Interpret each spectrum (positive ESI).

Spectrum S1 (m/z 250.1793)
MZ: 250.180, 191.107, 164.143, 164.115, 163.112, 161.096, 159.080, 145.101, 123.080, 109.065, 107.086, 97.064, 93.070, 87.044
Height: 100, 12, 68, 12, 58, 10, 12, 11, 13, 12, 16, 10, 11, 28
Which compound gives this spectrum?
Best ion formula, uncertain: C15H24NO2+. Estimated probability 0.83. Eluted at 205 s.
Candidates for C15H20O2 [M+NH4]+, with the chance of each: C=C(C)C1CC(=O)C2(C)CCC(=O)C(C)=C2C1: 0.14; not listed: 0.86
Assigned peaks: 87.044 C4H7O2+; 93.070 C7H9+; 97.064 C6H9O+; 107.086 C8H11+; 109.065 C7H9O+; 123.080 C8H11O+; 145.101 C11H13+; 161.096 C11H13O+; 163.112 C11H15O+; 164.143 C11H18N+; 191.107 C12H15O2+; 250.180 precursor

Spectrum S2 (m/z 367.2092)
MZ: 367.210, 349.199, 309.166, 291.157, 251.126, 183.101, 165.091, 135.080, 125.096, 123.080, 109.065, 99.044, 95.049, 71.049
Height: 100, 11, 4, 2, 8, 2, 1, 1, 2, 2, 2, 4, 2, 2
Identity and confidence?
Tentatively the lipid FA 18:2;O4 (C18H32O6, [M+Na]+). Estimated probability 0.56. Eluted at 206 s.
Assigned peaks: 71.049 C4H7O+; 95.049 C6H7O+; 99.044 C5H7O2+; 109.065 C7H9O+; 123.080 C8H11O+; 125.096 C8H13O+; 135.080 C9H11O+; 165.091 C10H13O2+; 183.101 C10H15O3+; 251.126 C12H20NaO4+; 291.157 C15H24NaO4+; 349.199 C18H30NaO5+; 367.210 precursor

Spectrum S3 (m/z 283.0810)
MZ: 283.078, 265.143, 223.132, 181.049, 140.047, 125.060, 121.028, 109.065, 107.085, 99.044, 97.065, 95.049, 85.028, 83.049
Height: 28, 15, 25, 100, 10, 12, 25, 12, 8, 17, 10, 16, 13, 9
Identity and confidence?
Tentative formulas, best first: C13H15O7+ (84% of fragment height). Top candidate: [M+H]+ of C13H14O7. If C13H15O7+: fragments: 181.049 C9H9O4+, 125.060 C7H9O2+, 121.028 C7H5O2+, 109.065 C7H9O+, 107.085 C8H11+, 99.044 C5H7O2+, 97.065 C6H9O+, 95.049 C6H7O+, 85.028 C4H5O2+, 83.049 C5H7O+. Precursor loses C6H10O5 to 121.028. Eluted at 207 s.

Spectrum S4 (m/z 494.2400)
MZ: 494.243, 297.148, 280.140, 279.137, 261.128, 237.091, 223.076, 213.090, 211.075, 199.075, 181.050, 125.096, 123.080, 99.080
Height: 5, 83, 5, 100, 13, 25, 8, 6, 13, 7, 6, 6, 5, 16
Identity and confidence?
C25H36NO9+; most likely C25H32O9 as [M+NH4]+. No structure assigned. Estimated probability 0.96. Eluted at 207 s.
Assigned peaks: 99.080 C6H11O+; 123.080 C8H11O+; 125.096 C8H13O+; 181.050 C9H9O4+; 199.075 C13H11O2+; 211.075 C14H11O2+; 213.090 C14H13O2+; 223.076 C15H11O2+; 237.091 C16H13O2+; 261.128 C19H17O+; 297.148 C19H21O3+; 494.243 precursor

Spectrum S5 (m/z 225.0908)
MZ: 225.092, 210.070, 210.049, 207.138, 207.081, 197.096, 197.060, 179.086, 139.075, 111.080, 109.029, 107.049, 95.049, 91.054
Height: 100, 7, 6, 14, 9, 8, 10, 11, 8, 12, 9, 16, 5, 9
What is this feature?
C15H13O2+; most likely C15H12O2 as [M+H]+. No structure assigned. Estimated probability 0.73. Eluted at 208 s.
Assigned peaks: 91.054 C7H7+; 95.049 C6H7O+; 107.049 C7H7O+; 109.029 C6H5O2+; 179.086 C14H11+; 197.060 C13H9O2+; 197.096 C14H13O+; 207.081 C15H11O+; 225.092 precursor

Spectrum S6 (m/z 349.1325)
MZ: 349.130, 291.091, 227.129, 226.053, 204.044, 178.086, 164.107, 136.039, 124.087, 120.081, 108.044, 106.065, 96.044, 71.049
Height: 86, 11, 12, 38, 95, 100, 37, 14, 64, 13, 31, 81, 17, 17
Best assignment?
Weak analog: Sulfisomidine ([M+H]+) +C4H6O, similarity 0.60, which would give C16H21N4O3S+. Tentative formulas, best first: C16H21N4O3S+ (100% of fragment height). Top candidate: [M+H]+ of C16H20N4O3S. If C16H21N4O3S+: assigned ions: 291.091 C13H15N4O2S+, 227.129 C13H15N4+, 226.053 C10H12NO3S+, 178.086 C10H12NO2+, 164.107 C10H14NO+, 136.039 C7H6NO2+, 124.087 C6H10N3+, 120.081 C8H10N+, 108.044 C6H6NO+, 106.065 C7H8N+, 96.044 C5H6NO+, 71.049 C4H7O+. Eluted at 208 s.

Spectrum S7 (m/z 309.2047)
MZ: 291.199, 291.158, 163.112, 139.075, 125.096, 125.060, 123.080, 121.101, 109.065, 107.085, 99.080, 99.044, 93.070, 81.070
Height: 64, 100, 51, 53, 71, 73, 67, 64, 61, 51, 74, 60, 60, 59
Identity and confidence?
Best ion formula, uncertain: C18H29O4+. Estimated probability 0.76. Eluted at 209 s.
Assigned peaks: 81.070 C6H9+; 93.070 C7H9+; 99.044 C5H7O2+; 99.080 C6H11O+; 107.085 C8H11+; 109.065 C7H9O+; 121.101 C9H13+; 123.080 C8H11O+; 125.060 C7H9O2+; 125.096 C8H13O+; 139.075 C8H11O2+; 163.112 C11H15O+

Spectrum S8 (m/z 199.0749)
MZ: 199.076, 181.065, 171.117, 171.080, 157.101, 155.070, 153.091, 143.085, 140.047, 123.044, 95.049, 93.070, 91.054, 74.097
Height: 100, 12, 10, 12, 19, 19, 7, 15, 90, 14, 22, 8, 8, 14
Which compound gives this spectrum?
Best ion formula, uncertain: C13H11O2+. This spectrum alone may not be enough to confirm it. Eluted at 209 s.

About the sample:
Organism or sample type: Homo sapiens
MS platform: Q Exactive
Study design: Human stool metabolomics from healthy adults sampled at baseline and during sleep restriction or sleep loss. Samples were collected at two visits, with repeated injections of each sample. Blanks, wash runs and a standard mix serve as controls.
This injection: material: stool; time: visit 2; extract: ethanol-water (9:1); treatment: sleep restriction/sleep loss; method: C18 reverse phase, positive mode, Q Exactive
Dataset: ONR Primary - Stool
